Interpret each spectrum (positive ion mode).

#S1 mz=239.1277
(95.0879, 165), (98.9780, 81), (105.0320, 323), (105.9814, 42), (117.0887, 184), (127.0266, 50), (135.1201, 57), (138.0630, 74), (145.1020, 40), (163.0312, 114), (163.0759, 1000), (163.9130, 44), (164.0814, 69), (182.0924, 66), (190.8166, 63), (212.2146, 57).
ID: Ion C13H19O4+, likely [M+H]+ of C13H18O4; structure open. A better scan would help confirm this. Observed at 349 s.
Peak assignments: 105.0320: C7H5O+; 163.0759: C10H11O2+ (C3H8O2 lost)

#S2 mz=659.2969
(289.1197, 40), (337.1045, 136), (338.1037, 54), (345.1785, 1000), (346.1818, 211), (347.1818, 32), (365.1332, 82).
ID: Ranked ion formulas (unconfirmed): C35H48O10P+ (94% of fragment height). Observed at 351 s.

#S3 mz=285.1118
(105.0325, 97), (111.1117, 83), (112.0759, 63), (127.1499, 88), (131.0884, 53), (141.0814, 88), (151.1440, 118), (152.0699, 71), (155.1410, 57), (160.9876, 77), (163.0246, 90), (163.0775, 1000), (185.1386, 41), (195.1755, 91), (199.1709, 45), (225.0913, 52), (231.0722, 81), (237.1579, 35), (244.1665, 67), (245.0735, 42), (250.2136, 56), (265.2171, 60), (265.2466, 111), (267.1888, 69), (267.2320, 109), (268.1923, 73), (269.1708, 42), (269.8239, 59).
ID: Ion C17H17O4+, likely [M+H]+ of C17H16O4; structure open. Some main peaks are unassigned, so the spectrum may be mixed. Observed at 352 s.

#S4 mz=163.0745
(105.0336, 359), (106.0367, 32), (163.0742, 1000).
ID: Composition C10H11O2+; not identified further. Possibly formed in the source. Observed at 357 s.
Peak assignments: 105.0336: C7H5O+ (C3H6O lost); 163.0742: precursor

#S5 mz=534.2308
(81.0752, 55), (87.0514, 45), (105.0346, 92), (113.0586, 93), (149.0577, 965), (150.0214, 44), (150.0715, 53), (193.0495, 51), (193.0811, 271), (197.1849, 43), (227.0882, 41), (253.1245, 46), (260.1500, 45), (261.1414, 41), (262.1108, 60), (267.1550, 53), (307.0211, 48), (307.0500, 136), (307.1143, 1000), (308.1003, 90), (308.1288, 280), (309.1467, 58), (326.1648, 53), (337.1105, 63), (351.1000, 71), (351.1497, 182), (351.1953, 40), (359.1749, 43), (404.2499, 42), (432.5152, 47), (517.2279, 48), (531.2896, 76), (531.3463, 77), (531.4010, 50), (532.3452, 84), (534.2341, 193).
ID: Composition C27H36NO10+; not identified further. A better scan would help confirm this. Some main peaks are unassigned, so the spectrum may be mixed. Observed at 350 s.

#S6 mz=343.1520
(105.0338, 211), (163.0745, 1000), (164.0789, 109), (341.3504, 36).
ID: [M+H]+ of C20H22O5; best candidate, uncertain: Di(propylene glycol) dibenzoate, CC(COCC(C)OC(=O)c1ccccc1)OC(=O)c1ccccc1. Class: Benzene and substituted derivatives. Observed at 356 s.
Peak assignments: 105.0338: C7H5O+; 163.0745: C10H11O2+
Candidates for C20H22O5 [M+H]+, with the chance of each: Di(propylene glycol) dibenzoate, CC(COCC(C)OC(=O)c1ccccc1)OC(=O)c1ccccc1 (0.61); 2-(2-benzoyloxypropoxy)propyl benzoate, CC(COC(=O)c1ccccc1)OCC(C)OC(=O)c1ccccc1 (0.11); 3-(3-benzoyloxypropoxy)propyl benzoate, O=C(OCCCOCCCOC(=O)c1ccccc1)c1ccccc1 (0.10); 2-(1-benzoyloxypropan-2-yloxy)propyl benzoate, CC(COC(=O)c1ccccc1)OC(C)COC(=O)c1ccccc1 (0.09); not listed (0.09)

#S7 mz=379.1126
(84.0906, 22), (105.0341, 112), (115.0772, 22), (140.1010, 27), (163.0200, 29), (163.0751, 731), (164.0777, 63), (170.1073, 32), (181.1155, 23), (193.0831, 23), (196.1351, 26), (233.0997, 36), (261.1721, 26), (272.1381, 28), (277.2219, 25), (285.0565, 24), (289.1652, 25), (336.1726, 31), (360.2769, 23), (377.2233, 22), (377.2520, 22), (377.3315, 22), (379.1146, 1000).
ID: Ion C20H20NaO6+, likely [M+Na]+ of C20H20O6; structure open. A better scan would help confirm this. Observed at 362 s.
Peak assignments: 105.0341: C7H5O+; 163.0751: C10H11O2+; 379.1146: precursor

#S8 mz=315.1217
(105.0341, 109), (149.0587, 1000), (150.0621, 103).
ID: Likely Diethylene glycol dibenzoate, O=C(OCCOCCOC(=O)c1ccccc1)c1ccccc1 (C18H18O5, [M+H]+). Observed at 360 s.
Peak assignments: 105.0341: C7H5O+ benzoyl; 149.0587: C9H9O2+ (*CCOC(=O)c1ccccc1)
Candidates for C18H18O5 [M+H]+, with the chance of each: Diethylene glycol dibenzoate, O=C(OCCOCCOC(=O)c1ccccc1)c1ccccc1 (0.84); not listed (0.16)

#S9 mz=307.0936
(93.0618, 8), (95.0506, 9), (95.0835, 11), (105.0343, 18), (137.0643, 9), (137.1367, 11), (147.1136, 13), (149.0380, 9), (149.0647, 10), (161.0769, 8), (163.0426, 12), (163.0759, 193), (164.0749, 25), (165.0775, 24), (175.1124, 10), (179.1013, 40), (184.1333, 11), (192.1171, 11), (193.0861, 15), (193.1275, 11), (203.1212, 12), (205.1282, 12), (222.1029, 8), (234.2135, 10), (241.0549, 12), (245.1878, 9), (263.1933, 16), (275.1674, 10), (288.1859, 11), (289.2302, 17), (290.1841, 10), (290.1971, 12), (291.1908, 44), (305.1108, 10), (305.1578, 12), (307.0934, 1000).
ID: Best ion formula, uncertain: C17H16NaO4+. Observed at 350 s.
Peak assignments: 95.0506: C6H7O+; 105.0343: C7H5O+; 163.0759: C10H11O2+; 193.0861: C11H13O3+; 307.0934: precursor
Candidates for C17H16O4 [M+Na]+, with the chance of each: CC(COC(=O)c1ccccc1)OC(=O)c1ccccc1 (0.31); 3-benzoyloxypropyl benzoate, O=C(OCCCOC(=O)c1ccccc1)c1ccccc1 (0.08); not listed (0.61)

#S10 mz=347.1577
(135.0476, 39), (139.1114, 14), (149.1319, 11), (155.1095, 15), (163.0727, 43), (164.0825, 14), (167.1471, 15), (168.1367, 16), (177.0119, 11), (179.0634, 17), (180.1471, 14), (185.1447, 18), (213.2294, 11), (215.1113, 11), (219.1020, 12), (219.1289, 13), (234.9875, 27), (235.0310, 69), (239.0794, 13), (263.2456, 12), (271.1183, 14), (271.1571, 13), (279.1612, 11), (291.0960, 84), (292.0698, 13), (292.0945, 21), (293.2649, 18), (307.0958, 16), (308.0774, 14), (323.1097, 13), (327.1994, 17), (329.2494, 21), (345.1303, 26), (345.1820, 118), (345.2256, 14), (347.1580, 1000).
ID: Best ion formula, uncertain: C14H29NaO6P+. Another ion of the same compound would help confirm this. Observed at 353 s.

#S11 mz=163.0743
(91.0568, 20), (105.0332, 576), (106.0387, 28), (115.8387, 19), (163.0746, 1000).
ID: Composition C10H11O2+; not identified further. A better scan would help confirm this. Observed at 360 s.
Peak assignments: 105.0332: C7H5O+ (C3H6O lost); 163.0746: precursor
Candidates, with the chance of each: Allyl benzoate, C=CCOC(=O)c1ccccc1 as [M+H]+ (0.34); Benzoylacetone, CC(=O)CC(=O)c1ccccc1 as [M+H]+ (0.10); 3-hydroxypropyl benzoate, O=C(OCCCO)c1ccccc1 as [M+H-H2O]+ (0.05); not listed (0.51)

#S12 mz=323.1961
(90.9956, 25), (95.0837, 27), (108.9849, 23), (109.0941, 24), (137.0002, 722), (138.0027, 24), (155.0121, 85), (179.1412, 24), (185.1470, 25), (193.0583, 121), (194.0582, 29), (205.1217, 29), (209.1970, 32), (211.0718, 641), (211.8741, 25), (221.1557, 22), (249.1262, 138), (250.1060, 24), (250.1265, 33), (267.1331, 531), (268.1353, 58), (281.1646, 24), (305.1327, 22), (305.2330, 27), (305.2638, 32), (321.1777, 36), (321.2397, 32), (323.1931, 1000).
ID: Mass differences fit C4H8 to 267.1331. Ranked ion formulas (unconfirmed): C15H32O5P+ (60% of fragment height). Observed at 349 s.

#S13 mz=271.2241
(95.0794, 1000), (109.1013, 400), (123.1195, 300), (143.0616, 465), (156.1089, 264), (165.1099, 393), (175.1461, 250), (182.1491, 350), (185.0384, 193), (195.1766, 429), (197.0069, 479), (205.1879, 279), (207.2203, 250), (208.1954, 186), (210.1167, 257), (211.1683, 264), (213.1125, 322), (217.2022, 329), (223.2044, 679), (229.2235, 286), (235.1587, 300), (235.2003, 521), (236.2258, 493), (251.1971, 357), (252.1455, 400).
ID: Best ion formula, uncertain: C16H31O3+. A better scan would help confirm this. Observed at 351 s.

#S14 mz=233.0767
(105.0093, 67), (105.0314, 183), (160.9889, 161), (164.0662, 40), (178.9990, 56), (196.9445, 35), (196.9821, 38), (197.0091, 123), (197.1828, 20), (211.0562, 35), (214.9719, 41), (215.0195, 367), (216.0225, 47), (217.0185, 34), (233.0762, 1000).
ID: Best ion formula, uncertain: C11H14NaO4+. Another ion of the same compound would help confirm this. Observed at 358 s.

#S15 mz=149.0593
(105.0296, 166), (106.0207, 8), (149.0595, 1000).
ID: Composition C9H9O2+; not identified further. A better scan would help confirm this. Observed at 363 s.

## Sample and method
Source: Homo sapiens
Acquired on: maXis
Method: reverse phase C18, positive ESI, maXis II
Clinical group: deceased
Extract: 80% methanol
Material: skin swab
Treatment: decomposition of donor body outdoors
Title: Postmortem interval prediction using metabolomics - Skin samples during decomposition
